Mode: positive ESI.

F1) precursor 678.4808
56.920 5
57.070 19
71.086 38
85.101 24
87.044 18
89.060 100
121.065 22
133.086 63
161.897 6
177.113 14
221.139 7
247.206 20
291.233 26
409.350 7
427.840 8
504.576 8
Tentatively CC(C)CCCCCCc1ccc(OCCOCCOCCOCCOCCOCCOCCOCCOCCOCCO)cc1 or a related isomer (C35H64O11, [M+NH4]+). Likely class: Phenol ethers. tR 356 s.
Structure candidates for C35H64O11 [M+NH4]+, most likely first: 0.29 CCCCCCCCCc1ccc(OCCOCCOCCOCCOCCOCCOCCOCCOCCOCCO)cc1; 0.14 CCCCCCC(C)(C)c1ccc(OCCOCCOCCOCCOCCOCCOCCOCCOCCOCCO)cc1; 0.06 CC(C)C(C)CC(C)(C)c1ccc(OCCOCCOCCOCCOCCOCCOCCOCCOCCOCCO)cc1; 0.03 CC(C)CCCCCCc1ccc(OCCOCCOCCOCCOCCOCCOCCOCCOCCOCCO)cc1; 0.48 not listed
Fragment ions: 57.070 C4H9+; 71.086 C5H11+; 85.101 C6H13+; 87.044 C4H7O2+; 89.060 C4H9O2+; 121.065 C8H9O+; 133.086 C6H13O3+; 177.113 C8H17O4+; 221.139 C10H21O5+; 247.206 C17H27O+; 291.233 C19H31O2+

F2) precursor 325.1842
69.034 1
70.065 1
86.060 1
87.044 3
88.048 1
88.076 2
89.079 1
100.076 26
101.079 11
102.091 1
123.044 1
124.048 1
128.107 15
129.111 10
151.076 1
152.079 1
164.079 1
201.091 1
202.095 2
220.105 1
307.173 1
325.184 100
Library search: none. No confident formula. Low-mass fragments fit 88.076 C4H10NO+, 87.044 C4H7O2+. tR 113 s.

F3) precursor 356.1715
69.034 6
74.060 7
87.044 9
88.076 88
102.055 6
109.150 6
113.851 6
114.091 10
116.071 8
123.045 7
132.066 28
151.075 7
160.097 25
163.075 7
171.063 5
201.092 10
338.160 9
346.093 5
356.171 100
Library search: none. Candidate ion formulas, none certain: C17H26NO7+, score 0.88. Top candidate: [M+H]+ of C17H25NO7. If C17H26NO7+: fragment formulas: 338.160 C17H24NO6+, 163.075 C10H11O2+, 160.097 C7H14NO3+, 151.075 C9H11O2+, 132.066 C5H10NO3+, 123.045 C7H7O2+, 116.071 C5H10NO2+, 114.091 C6H12NO+, 102.055 C4H8NO2+, 88.076 C4H10NO+, 87.044 C4H7O2+, 74.060 C3H8NO+, 69.034 C4H5O+. tR 111 s.

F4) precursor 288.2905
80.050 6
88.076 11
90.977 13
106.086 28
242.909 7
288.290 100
Composition C17H38NO2+; not identified further. tR 239 s.
Structure candidates for C17H34O2 [M+NH4]+, most likely first: 0.30 Methyl hexadecanoate, CCCCCCCCCCCCCCCC(=O)OC; 0.16 FA 17:0, CCCCCCCCCCCCCCCCC(=O)O; 0.54 not listed
Fragment ions: 88.076 C4H10NO+; 106.086 C4H12NO2+; 288.290 C17H38NO2+ precursor

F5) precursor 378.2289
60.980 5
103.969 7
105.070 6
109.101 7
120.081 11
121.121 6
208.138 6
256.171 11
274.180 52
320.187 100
Likely formula C21H31NO5 ([M+H]+, ion C21H32NO5+). Likely class: Carboxylic acids and derivatives. tR 131 s.
Fragment ions: 105.070 C8H9+; 109.101 C8H13+; 120.081 C8H10N+; 256.171 C17H22NO+; 274.180 C17H24NO2+; 320.187 C18H26NO4+ (C3H6O lost)

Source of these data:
Sample origin: Homo sapiens
Mass spectrometer: Q Exactive
Study design: The study compares plasma metabolomes between disease states, with matched samples from the same children.
Method: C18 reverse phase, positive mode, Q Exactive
Clinical group: Kawasaki disease, acute illness
Extract: methanol-water 4:1
Material: blood plasma
Dataset: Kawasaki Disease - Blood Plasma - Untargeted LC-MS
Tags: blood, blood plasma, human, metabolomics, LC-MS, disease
